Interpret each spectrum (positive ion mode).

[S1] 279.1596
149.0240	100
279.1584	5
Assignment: Likely formula C16H22O4 ([M+H]+, ion C16H23O4+). Class: Benzene and substituted derivatives. (p = 0.78). Retention time: 1415 s.
Fragment ions: m/z 149.0240 C8H5O3+ | m/z 279.1584 C16H23O4+ (precursor)
Structure candidates for C16H22O4 [M+H]+, most likely first: Diisobutyl phthalate, CC(C)COC(=O)c1ccccc1C(=O)OCC(C)C (0.30) | Dibutyl phthalate, CCCCOC(=O)c1ccccc1C(=O)OCCCC (0.06) | Octyl hydrogen phthalate, CCCCCCCCOC(=O)c1ccccc1C(=O)O (0.06) | other (0.58)

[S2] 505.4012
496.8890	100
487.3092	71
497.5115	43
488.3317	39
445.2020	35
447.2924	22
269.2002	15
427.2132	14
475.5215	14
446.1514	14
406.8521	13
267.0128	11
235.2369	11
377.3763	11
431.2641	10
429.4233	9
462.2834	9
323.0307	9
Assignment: Ion formula probably C30H53N2O4+. This scan alone may not settle the call. Retention time: 1384 s.

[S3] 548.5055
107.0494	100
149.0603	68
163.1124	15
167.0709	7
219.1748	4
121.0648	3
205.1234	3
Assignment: Likely Irganox 1076, CCCCCCCCCCCCCCCCCCOC(=O)CCc1cc(C(C)(C)C)c(O)c(C(C)(C)C)c1 or a close isomer (C35H62O3, [M+NH4]+). (p = 0.82). Retention time: 1390 s.
Fragment ions: m/z 107.0494 C7H7O+ | m/z 149.0603 C9H9O2+ | m/z 163.1124 C11H15O+ | m/z 167.0709 C9H11O3+ | m/z 219.1748 C15H23O+
Structure candidates for C35H62O3 [M+NH4]+, most likely first: Irganox 1076, CCCCCCCCCCCCCCCCCCOC(=O)CCc1cc(C(C)(C)C)c(O)c(C(C)(C)C)c1 (0.82) | other (0.18)

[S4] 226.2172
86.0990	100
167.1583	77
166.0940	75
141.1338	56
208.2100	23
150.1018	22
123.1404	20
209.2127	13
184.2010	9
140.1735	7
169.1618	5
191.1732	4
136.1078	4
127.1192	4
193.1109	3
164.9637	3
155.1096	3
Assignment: Ion formula probably C14H28NO+. This scan alone may not settle the call. Retention time: 1368 s.

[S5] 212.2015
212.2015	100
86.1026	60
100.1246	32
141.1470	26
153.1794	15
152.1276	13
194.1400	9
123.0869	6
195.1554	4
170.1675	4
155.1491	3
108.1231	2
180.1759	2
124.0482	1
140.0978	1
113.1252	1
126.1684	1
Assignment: Ion formula probably C13H26NO+. Retention time: 1370 s.

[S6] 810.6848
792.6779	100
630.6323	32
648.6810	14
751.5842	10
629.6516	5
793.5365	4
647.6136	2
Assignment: Probably HexCer 42:2;O2, C48H91NO8, as [M+H]+. (p = 0.82). Retention time: 1398 s.
Fragment ions: m/z 792.6779 C48H90NO7+ (H2O lost)

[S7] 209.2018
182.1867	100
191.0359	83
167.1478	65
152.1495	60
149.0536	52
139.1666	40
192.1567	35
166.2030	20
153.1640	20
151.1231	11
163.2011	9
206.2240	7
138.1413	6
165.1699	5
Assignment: Ion formula C13H25N2+; adduct and structure open. This scan alone may not settle the call. Retention time: 1406 s.

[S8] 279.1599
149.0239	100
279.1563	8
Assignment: Likely formula C16H22O4 ([M+H]+, ion C16H23O4+). (p = 0.79). Retention time: 1374 s.
Fragment ions: m/z 149.0239 C8H5O3+
Structure candidates for C16H22O4 [M+H]+, most likely first: Dibutyl phthalate, CCCCOC(=O)c1ccccc1C(=O)OCCCC (0.30) | Octyl hydrogen phthalate, CCCCCCCCOC(=O)c1ccccc1C(=O)O (0.07) | Diisobutyl phthalate, CC(C)COC(=O)c1ccccc1C(=O)OCC(C)C (0.06) | other (0.57)

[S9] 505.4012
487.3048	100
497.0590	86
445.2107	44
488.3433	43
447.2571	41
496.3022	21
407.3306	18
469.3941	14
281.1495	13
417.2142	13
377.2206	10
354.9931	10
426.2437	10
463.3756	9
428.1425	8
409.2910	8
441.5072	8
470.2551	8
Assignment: Ion formula probably C30H53N2O4+. This scan alone may not settle the call. Retention time: 1418 s.

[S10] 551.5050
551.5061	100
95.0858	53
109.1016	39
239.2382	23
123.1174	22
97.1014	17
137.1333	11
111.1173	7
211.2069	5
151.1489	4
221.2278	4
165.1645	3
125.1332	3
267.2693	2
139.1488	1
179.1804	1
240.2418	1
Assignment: Ion formula C35H67O4+; adduct and structure open. (p = 1.00). Retention time: 1380 s.
Fragment ions: m/z 95.0858 C7H11+ | m/z 97.1014 C7H13+ | m/z 109.1016 C8H13+ | m/z 111.1173 C8H15+ | m/z 123.1174 C9H15+ | m/z 125.1332 C9H17+ | m/z 137.1333 C10H17+ | m/z 151.1489 C11H19+ | m/z 165.1645 C12H21+ | m/z 211.2069 C14H27O+ | m/z 221.2278 C16H29+ | m/z 239.2382 C16H31O+ | m/z 551.5061 C35H67O4+ (precursor)

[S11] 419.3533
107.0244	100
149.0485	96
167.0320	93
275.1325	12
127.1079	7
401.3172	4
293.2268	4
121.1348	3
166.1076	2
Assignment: Ion formula probably C27H47O3+. This scan alone may not settle the call. Much of the strong signal is not assigned to this ion. Retention time: 1395 s.

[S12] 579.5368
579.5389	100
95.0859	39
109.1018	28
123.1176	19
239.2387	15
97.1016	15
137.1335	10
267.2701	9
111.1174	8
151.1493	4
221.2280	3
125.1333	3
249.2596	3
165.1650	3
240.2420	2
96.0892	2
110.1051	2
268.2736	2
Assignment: Ion formula probably C37H71O4+. Retention time: 1439 s.
Fragment ions: m/z 95.0859 C7H11+ | m/z 97.1016 C7H13+ | m/z 109.1018 C8H13+ | m/z 111.1174 C8H15+ | m/z 123.1176 C9H15+ | m/z 125.1333 C9H17+ | m/z 137.1335 C10H17+ | m/z 151.1493 C11H19+ | m/z 165.1650 C12H21+ | m/z 221.2280 C16H29+ | m/z 239.2387 C16H31O+ | m/z 249.2596 C18H33+ | m/z 267.2701 C18H35O+ | m/z 579.5389 C37H71O4+ (precursor)

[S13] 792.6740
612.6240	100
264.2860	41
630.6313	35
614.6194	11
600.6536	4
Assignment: Tentatively the lipid HexCer 42:2;O2 (C48H91NO8, [M+H-H2O]+). (p = 0.60). Retention time: 1399 s.
Fragment ions: m/z 612.6240 C43H80O+•

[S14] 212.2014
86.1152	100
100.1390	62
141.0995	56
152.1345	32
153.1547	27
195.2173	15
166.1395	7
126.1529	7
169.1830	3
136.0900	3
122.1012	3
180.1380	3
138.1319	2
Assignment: Ion formula probably C13H26NO+. Retention time: 1424 s.

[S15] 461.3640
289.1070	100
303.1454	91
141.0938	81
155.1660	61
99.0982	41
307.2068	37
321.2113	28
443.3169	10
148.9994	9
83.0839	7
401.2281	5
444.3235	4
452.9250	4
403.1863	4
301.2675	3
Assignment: Ion formula probably C29H49O4+. This scan alone may not settle the call. Much of the strong signal is not assigned to this ion. Retention time: 1369 s.

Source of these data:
MS platform: LTQ Velos ETD
Preparation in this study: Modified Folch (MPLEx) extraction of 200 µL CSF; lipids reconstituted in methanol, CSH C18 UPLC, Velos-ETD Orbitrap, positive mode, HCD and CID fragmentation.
Run type: pooled QC
Method: lipidomics LC-MS/MS positive mode
Study: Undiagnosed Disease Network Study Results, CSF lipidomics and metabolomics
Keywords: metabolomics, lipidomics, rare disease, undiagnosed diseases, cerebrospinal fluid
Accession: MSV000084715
